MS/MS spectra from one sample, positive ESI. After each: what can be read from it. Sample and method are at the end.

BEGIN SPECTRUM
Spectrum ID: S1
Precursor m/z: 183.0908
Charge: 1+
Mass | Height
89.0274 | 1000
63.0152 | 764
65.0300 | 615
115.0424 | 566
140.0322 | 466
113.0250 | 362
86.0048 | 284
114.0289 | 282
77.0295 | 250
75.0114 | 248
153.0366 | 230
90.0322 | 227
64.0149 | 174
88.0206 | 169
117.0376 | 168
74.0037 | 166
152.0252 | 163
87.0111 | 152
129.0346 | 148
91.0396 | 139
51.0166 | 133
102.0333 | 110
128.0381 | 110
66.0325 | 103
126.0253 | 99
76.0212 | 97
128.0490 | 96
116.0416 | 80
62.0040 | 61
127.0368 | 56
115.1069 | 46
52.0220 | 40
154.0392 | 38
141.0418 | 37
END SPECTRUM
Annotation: Composition C12H11N2+; not identified further. This scan alone may not settle the call. Much of the strong signal is not assigned to this ion. Retention 1.2 min.

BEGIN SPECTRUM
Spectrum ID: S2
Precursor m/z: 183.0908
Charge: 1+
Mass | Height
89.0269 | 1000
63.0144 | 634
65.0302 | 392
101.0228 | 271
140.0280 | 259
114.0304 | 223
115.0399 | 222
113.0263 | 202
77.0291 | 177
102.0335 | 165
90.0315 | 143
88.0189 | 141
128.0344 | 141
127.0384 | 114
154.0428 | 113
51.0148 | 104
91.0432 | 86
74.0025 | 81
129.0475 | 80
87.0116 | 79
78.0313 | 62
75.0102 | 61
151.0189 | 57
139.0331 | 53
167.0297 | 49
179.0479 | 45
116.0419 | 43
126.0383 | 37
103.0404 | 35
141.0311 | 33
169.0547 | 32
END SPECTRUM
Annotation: Best ion formula, uncertain: C12H11N2+. This scan alone may not settle the call. Much of the strong signal is not assigned to this ion. Retention 1.2 min.

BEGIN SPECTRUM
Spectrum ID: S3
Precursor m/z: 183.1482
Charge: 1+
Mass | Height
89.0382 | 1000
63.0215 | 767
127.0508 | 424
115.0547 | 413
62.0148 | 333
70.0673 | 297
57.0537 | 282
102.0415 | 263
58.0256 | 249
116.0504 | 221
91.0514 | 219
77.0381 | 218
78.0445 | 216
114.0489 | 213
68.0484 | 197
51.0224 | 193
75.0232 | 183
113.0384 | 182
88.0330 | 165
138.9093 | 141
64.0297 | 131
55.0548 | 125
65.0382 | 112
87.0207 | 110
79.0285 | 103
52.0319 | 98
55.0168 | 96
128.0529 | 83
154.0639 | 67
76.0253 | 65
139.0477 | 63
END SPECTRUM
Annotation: Ion C10H19N2O+, likely [M+H]+ of C10H18N2O; structure open. This scan alone may not settle the call. Retention 1.2 min.

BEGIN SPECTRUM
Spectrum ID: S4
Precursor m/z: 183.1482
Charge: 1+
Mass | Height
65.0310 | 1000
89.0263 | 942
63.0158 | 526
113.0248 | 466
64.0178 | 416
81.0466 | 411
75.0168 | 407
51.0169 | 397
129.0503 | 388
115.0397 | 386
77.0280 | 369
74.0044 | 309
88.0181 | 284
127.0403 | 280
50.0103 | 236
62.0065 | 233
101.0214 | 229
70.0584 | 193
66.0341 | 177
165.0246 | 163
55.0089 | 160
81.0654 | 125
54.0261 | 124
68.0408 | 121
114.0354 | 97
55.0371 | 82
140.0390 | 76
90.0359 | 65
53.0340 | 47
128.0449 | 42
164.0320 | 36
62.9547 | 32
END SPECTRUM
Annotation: Best ion formula, uncertain: C10H19N2O+. This scan alone may not settle the call. Much of the strong signal is not assigned to this ion. Retention 1.2 min.

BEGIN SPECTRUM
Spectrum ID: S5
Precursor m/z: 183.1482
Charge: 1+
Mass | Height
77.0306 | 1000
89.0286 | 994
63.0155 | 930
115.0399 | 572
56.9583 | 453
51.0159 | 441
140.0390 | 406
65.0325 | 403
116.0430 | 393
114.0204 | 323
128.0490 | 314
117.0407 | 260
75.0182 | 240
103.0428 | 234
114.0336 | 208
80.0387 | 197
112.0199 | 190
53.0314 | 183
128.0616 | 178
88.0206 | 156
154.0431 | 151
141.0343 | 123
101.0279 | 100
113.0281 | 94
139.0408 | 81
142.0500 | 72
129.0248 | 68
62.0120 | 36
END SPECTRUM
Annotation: Best ion formula, uncertain: C10H19N2O+. This scan alone may not settle the call. Much of the strong signal is not assigned to this ion. Retention 1.2 min.

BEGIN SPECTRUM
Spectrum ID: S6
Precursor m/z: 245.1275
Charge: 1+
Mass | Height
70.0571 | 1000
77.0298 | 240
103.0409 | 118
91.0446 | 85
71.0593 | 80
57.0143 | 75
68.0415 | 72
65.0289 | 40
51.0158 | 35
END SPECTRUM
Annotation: Best ion formula, uncertain: C14H17N2O2+. This scan alone may not settle the call. Much of the strong signal is not assigned to this ion. Retention 1.3 min.

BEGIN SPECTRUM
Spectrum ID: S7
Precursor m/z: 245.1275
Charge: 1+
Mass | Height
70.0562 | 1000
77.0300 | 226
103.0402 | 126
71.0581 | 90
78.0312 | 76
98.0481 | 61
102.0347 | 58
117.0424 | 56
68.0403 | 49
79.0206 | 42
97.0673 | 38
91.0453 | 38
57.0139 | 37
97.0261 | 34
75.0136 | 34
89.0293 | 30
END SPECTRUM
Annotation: Best ion formula, uncertain: C14H17N2O2+. This scan alone may not settle the call. Much of the strong signal is not assigned to this ion. Retention 1.3 min.

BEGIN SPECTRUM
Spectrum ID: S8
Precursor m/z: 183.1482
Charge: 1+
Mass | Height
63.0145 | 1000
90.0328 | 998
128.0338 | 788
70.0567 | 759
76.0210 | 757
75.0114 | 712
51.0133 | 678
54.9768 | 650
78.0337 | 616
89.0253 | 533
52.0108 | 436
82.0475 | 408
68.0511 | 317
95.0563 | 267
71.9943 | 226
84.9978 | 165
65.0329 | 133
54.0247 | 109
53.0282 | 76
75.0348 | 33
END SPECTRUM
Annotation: Best ion formula, uncertain: C10H19N2O+. This scan alone may not settle the call. Much of the strong signal is not assigned to this ion. Retention 1.3 min.

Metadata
Organism or sample type: Antarctic bacteria
Acquired on: Agilent QTOF
Preparation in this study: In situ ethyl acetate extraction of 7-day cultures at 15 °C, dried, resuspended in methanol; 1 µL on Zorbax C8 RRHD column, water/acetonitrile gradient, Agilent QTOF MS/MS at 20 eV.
Medium: M2
Data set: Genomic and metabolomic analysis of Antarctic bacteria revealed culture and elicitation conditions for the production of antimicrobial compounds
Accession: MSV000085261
